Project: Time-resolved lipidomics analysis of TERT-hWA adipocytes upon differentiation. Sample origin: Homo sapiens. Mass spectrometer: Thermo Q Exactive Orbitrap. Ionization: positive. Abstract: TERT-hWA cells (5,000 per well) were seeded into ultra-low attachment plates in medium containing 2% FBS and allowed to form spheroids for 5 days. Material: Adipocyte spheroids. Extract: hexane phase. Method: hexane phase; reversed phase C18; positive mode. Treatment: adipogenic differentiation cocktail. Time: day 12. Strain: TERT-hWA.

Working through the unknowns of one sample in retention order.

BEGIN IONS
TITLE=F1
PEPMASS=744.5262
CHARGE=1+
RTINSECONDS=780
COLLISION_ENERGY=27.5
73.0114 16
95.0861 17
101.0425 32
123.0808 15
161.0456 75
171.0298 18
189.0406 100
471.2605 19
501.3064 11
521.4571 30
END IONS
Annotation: Low-mass fragments fit 171.0298 C7H7O5+, 123.0808 C8H11O+, 95.0861 C7H11+.

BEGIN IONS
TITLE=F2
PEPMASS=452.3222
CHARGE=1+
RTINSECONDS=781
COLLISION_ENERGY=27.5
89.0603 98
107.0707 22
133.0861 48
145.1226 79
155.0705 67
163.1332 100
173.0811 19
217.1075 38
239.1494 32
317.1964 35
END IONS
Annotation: Likely Bis[2-(2-butoxyethoxy)ethyl] hexandioate, CCCCOCCOCCOC(=O)CCCCC(=O)OCCOCCOCCCC (C22H42O8, [M+NH4]+).
Assigned peaks: 89.0603 C4H9O2+; 107.0707 C4H11O3+; 133.0861 C6H13O3+; 145.1226 C8H17O2+; 155.0705 C8H11O3+; 163.1332 C8H19O3+; 173.0811 C8H13O4+; 217.1075 C10H17O5+; 239.1494 C10H23O6+
Chance of each structure for C22H42O8 [M+NH4]+: 0.71 Bis[2-(2-butoxyethoxy)ethyl] hexandioate, CCCCOCCOCCOC(=O)CCCCC(=O)OCCOCCOCCCC; 0.29 other

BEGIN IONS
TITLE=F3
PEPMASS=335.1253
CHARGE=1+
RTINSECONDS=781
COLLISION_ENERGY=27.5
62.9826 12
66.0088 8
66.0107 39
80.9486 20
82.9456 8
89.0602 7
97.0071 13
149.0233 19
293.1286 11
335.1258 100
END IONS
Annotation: The ion is C19H20NaO4+. Another ion of the same compound would help confirm this.

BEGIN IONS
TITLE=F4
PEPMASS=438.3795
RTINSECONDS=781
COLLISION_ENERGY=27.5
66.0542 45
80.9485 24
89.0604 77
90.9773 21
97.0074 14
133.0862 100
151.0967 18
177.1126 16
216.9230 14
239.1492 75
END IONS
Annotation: Likely formula C23H48O6 ([M+NH4]+, ion C23H52NO6+).
Assigned peaks: 151.0967 C6H15O4+; 239.1492 C10H23O6+
Chance of each structure for C23H48O6 [M+NH4]+: 0.20 2-[2-[2-[2-(2-tridecoxyethoxy)ethoxy]ethoxy]ethoxy]ethanol, CCCCCCCCCCCCCOCCOCCOCCOCCOCCO; 0.08 CCCCCCCCCCCC(C)OCCOCCOCCOCCOCCO (in silico); 0.72 other

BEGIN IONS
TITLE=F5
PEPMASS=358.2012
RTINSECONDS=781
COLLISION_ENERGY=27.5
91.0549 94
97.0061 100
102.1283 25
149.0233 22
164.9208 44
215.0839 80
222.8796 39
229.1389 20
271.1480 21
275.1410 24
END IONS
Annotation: Tentative composition C21H28NO4+. A better scan would help confirm this. Much of the strong signal is not assigned to this ion.

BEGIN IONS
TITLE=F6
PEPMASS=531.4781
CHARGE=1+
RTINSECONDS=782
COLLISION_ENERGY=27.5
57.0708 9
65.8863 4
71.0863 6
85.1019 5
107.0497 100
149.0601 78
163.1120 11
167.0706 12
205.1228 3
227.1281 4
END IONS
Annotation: Likely Irganox 1076, CCCCCCCCCCCCCCCCCCOC(=O)CCc1cc(C(C)(C)C)c(O)c(C(C)(C)C)c1 or a close isomer (C35H62O3, [M+H]+).
Assigned peaks: 57.0708 C4H9+; 71.0863 C5H11+; 85.1019 C6H13+; 107.0497 C7H7O+; 149.0601 C9H9O2+; 163.1120 C11H15O+; 167.0706 C9H11O3+
Chance of each structure for C35H62O3 [M+H]+: 0.77 Irganox 1076, CCCCCCCCCCCCCCCCCCOC(=O)CCc1cc(C(C)(C)C)c(O)c(C(C)(C)C)c1; 0.04 octadecyl 3-[3,5-di(butan-2-yl)-4-hydroxyphenyl]propanoate, CCCCCCCCCCCCCCCCCCOC(=O)CCc1cc(C(C)CC)c(O)c(C(C)CC)c1; 0.19 other

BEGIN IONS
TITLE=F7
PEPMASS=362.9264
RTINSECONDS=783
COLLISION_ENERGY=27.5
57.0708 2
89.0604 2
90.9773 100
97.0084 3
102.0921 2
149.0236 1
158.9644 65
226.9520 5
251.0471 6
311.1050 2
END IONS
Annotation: Likely salt cluster ion: C5H5O10Na6+.

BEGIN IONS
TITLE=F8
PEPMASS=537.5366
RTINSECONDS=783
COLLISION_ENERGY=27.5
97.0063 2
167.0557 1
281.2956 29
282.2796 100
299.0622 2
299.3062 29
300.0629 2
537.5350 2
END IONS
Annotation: Likely N-[2-(hexadecanoylamino)ethyl]hexadecanamide, CCCCCCCCCCCCCCCC(=O)NCCNC(=O)CCCCCCCCCCCCCCC or a close isomer (C34H68N2O2, [M+H]+). Likely class: Fatty Acyls.
Assigned peaks: 281.2956 C18H37N2+; 282.2796 C18H36NO+; 299.3062 C18H39N2O+; 537.5350 C34H69N2O2+ (precursor)
Chance of each structure for C34H68N2O2 [M+H]+: 0.73 N-[2-(hexadecanoylamino)ethyl]hexadecanamide, CCCCCCCCCCCCCCCC(=O)NCCNC(=O)CCCCCCCCCCCCCCC; 0.04 2-hexyl-N-[2-(2-hexyldecanoylamino)ethyl]decanamide, CCCCCCCCC(CCCCCC)C(=O)NCCNC(=O)C(CCCCCC)CCCCCCCC; 0.23 other

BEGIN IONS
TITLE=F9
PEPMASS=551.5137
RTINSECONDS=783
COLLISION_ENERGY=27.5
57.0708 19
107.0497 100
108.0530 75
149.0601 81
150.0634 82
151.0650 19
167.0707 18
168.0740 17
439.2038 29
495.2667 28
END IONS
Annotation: Low-mass fragments fit 107.0497 C7H7O+, 57.0708 C4H9+.

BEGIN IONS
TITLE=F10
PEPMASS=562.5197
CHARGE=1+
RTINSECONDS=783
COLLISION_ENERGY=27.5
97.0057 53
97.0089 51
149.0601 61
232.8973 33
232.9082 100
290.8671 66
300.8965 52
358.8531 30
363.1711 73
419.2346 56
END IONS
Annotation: Tentative composition C36H68NO3+. A better scan would help confirm this. Much of the strong signal is not assigned to this ion.

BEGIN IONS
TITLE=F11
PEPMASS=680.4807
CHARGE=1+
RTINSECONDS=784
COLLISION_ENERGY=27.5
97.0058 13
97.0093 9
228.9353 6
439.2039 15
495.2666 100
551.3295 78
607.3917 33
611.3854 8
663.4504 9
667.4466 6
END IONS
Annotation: [M+NH4]+ of C42H63O4P; best candidate, uncertain: Tris(2,4-di-tert-butylphenyl)phosphate, CC(C)(C)c1ccc(OP(=O)(Oc2ccc(C(C)(C)C)cc2C(C)(C)C)Oc2ccc(C(C)(C)C)cc2C(C)(C)C)c(C(C)(C)C)c1. Likely class: Organic phosphoric acids and derivatives.
Assigned peaks: 97.0058 CH6O3P+; 439.2039 C26H32O4P+; 495.2666 C30H40O4P+; 551.3295 C34H48O4P+; 607.3917 C38H56O4P+ loss of C4H11N
Chance of each structure for C42H63O4P [M+NH4]+: 0.63 Tris(2,4-di-tert-butylphenyl)phosphate, CC(C)(C)c1ccc(OP(=O)(Oc2ccc(C(C)(C)C)cc2C(C)(C)C)Oc2ccc(C(C)(C)C)cc2C(C)(C)C)c(C(C)(C)C)c1; 0.37 other

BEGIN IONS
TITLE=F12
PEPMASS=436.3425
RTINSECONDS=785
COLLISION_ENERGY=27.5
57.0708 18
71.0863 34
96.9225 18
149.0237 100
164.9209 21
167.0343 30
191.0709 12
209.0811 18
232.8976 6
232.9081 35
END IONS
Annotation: [M+NH4]+ of C26H42O4; a weak lead is Diisononyl phthalate, CC(C)CCCCCCOC(=O)c1ccccc1C(=O)OCCCCCCC(C)C or something close to it.
Assigned peaks: 57.0708 C4H9+; 71.0863 C5H11+; 149.0237 C8H5O3+; 167.0343 C8H7O4+; 191.0709 C11H11O3+; 209.0811 C11H13O4+
Chance of each structure for C26H42O4 [M+NH4]+: 0.27 Diisononyl phthalate, CC(C)CCCCCCOC(=O)c1ccccc1C(=O)OCCCCCCC(C)C; 0.03 3-O-pentadecyl 1-O-propyl benzene-1,3-dicarboxylate, CCCCCCCCCCCCCCCOC(=O)c1cccc(C(=O)OCCC)c1; 0.03 Dinonyl phthalate, CCCCCCCCCOC(=O)c1ccccc1C(=O)OCCCCCCCCC; 0.03 Octyl decyl phthalate, CCCCCCCCCCOC(=O)c1ccccc1C(=O)OCCCCCCCC; 0.64 other

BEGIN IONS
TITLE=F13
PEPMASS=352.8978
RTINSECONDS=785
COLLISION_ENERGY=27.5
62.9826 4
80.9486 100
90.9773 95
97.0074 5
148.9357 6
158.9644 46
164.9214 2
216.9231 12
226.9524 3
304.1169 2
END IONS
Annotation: Reads as inorganic or metal-containing ion.

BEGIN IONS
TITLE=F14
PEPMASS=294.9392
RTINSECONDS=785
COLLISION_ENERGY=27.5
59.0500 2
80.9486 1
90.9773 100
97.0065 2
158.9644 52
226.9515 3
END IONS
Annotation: Reads as inorganic or metal-containing ion.

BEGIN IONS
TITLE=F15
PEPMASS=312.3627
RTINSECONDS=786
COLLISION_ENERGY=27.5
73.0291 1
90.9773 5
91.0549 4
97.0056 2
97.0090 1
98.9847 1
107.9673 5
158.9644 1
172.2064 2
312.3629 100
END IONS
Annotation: Low-mass fragments fit 172.2064 C11H26N+, 91.0549 C7H7+, 73.0291 C3H5O2+. Commonly read as 91.0549 (benzyl or tropylium), though other structures fit.

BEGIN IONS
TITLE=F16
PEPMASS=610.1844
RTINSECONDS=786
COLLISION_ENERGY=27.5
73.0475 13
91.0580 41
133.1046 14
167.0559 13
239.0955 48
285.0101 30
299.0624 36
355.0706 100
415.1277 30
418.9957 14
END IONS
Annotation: Reads as siloxane background ion.

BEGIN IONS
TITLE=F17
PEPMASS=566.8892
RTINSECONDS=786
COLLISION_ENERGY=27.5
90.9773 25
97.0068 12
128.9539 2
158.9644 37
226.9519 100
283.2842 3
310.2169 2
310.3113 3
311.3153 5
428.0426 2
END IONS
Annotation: Likely salt cluster ion: C8O8F12Na5+.

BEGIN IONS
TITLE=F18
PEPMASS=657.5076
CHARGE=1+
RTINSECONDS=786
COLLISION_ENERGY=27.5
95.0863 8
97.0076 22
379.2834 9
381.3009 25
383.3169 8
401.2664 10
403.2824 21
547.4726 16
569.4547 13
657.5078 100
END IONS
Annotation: Tentative composition C39H70NaO6+.
Assigned peaks: 95.0863 C7H11+; 379.2834 C21H40NaO4+; 383.3169 C23H43O4+; 401.2664 C23H38NaO4+; 403.2824 C23H40NaO4+; 569.4547 C35H62NaO4+ loss of C4H8O2; 657.5078 C39H70NaO6+ (precursor)

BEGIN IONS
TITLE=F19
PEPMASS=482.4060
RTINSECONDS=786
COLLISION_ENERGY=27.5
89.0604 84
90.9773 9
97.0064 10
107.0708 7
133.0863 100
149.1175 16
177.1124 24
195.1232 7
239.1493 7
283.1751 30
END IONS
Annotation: Likely formula C25H52O7 ([M+NH4]+, ion C25H56NO7+). Likely class: Organooxygen compounds.
Assigned peaks: 107.0708 C4H11O3+; 149.1175 C7H17O3+; 195.1232 C8H19O5+; 239.1493 C10H23O6+
Chance of each structure for C25H52O7 [M+NH4]+: 0.27 CCCCCCCCCCCCCOCCOCCOCCOCCOCCOCCO; 0.08 CCCCCCCCCCCC(C)OCCOCCOCCOCCOCCOCCO (in silico); 0.65 other

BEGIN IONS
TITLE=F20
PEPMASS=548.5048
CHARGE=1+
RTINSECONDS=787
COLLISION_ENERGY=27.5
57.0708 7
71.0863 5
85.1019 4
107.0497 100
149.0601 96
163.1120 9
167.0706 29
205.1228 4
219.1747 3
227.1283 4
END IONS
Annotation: Likely Irganox 1076, CCCCCCCCCCCCCCCCCCOC(=O)CCc1cc(C(C)(C)C)c(O)c(C(C)(C)C)c1 or a close isomer (C35H62O3, [M+NH4]+).
Assigned peaks: 57.0708 C4H9+; 71.0863 C5H11+; 85.1019 C6H13+; 107.0497 C7H7O+; 149.0601 C9H9O2+; 163.1120 C11H15O+; 167.0706 C9H11O3+
Chance of each structure for C35H62O3 [M+NH4]+: 0.83 Irganox 1076, CCCCCCCCCCCCCCCCCCOC(=O)CCc1cc(C(C)(C)C)c(O)c(C(C)(C)C)c1; 0.17 other

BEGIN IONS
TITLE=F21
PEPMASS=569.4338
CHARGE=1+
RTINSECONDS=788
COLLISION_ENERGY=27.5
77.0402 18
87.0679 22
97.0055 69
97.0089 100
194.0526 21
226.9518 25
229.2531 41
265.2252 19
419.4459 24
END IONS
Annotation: The ion is C35H62KO3+. Another ion of the same compound would help confirm this. Much of the strong signal is not assigned to this ion.

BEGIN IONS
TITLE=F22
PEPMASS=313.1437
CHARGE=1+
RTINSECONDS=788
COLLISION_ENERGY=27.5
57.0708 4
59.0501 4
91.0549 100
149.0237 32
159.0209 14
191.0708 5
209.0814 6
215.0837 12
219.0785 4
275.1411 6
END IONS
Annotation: Likely Benzyl butyl phthalate, CCCCOC(=O)c1ccccc1C(=O)OCc1ccccc1 or a close isomer (C19H20O4, [M+H]+). Likely class: Benzene and substituted derivatives.
Assigned peaks: 57.0708 C4H9+; 59.0501 C3H7O+; 91.0549 C7H7+; 149.0237 C8H5O3+; 191.0708 C11H11O3+; 209.0814 C11H13O4+
Chance of each structure for C19H20O4 [M+H]+: 0.83 Benzyl butyl phthalate, CCCCOC(=O)c1ccccc1C(=O)OCc1ccccc1; 0.17 other

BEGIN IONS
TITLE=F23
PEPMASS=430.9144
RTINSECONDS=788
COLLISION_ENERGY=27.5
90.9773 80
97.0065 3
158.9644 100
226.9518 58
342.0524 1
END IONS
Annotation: Likely salt cluster ion: C6H6O12Na7+.

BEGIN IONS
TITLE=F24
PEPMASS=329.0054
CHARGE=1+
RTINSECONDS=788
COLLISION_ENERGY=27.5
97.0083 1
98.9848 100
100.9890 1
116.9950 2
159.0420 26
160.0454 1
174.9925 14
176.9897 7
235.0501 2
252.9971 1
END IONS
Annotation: Tentative composition C9H19Cl3O4P+. What was isolated is the M+2 isotope of that ion.

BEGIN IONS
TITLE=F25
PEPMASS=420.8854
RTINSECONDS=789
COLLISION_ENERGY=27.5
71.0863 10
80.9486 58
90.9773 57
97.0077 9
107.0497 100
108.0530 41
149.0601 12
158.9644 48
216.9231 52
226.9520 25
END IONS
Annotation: Reads as inorganic or metal-containing ion.

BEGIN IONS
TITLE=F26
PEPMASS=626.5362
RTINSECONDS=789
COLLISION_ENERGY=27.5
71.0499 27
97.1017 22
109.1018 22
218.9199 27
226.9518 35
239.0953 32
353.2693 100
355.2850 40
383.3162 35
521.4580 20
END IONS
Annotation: Likely formula C37H68O6 ([M+NH4]+, ion C37H72NO6+).
Assigned peaks: 71.0499 C4H7O+; 97.1017 C7H13+; 109.1018 C8H13+; 353.2693 C21H37O4+; 355.2850 C21H39O4+; 383.3162 C23H43O4+; 521.4580 C33H61O4+

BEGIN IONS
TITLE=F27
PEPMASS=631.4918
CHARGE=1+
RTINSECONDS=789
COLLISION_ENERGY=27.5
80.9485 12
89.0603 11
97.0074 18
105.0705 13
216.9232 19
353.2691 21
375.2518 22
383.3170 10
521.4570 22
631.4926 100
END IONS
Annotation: The ion is C37H68NaO6+. A better scan would help confirm this.

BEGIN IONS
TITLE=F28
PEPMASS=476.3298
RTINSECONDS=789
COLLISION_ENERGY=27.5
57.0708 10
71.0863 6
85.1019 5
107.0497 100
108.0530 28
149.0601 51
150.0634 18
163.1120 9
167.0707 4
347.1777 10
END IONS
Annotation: Low-mass fragments fit 107.0497 C7H7O+, 71.0863 C5H11+, 57.0708 C4H9+. The spectrum may be mixed.

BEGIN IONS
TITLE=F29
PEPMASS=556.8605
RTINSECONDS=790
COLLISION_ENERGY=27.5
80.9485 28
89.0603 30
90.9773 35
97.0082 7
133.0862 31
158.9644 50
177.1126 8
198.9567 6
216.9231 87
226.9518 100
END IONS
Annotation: Reads as inorganic or metal-containing ion.

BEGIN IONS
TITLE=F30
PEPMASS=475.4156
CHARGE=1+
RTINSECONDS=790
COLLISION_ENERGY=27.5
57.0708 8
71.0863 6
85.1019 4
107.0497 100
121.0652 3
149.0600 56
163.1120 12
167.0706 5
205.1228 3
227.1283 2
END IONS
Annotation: Likely octadecyl 3-(3-tert-butyl-4-hydroxyphenyl)propanoate, CCCCCCCCCCCCCCCCCCOC(=O)CCc1ccc(O)c(C(C)(C)C)c1 or a close isomer (C31H54O3, [M+H]+).
Assigned peaks: 57.0708 C4H9+; 71.0863 C5H11+; 85.1019 C6H13+; 107.0497 C7H7O+; 149.0600 C9H9O2+; 163.1120 C11H15O+; 167.0706 C9H11O3+
Chance of each structure for C31H54O3 [M+H]+: 0.71 octadecyl 3-(3-tert-butyl-4-hydroxyphenyl)propanoate, CCCCCCCCCCCCCCCCCCOC(=O)CCc1ccc(O)c(C(C)(C)C)c1; 0.04 tetradecyl 3-(3,5-ditert-butyl-4-hydroxyphenyl)propanoate, CCCCCCCCCCCCCCOC(=O)CCc1cc(C(C)(C)C)c(O)c(C(C)(C)C)c1; 0.25 other
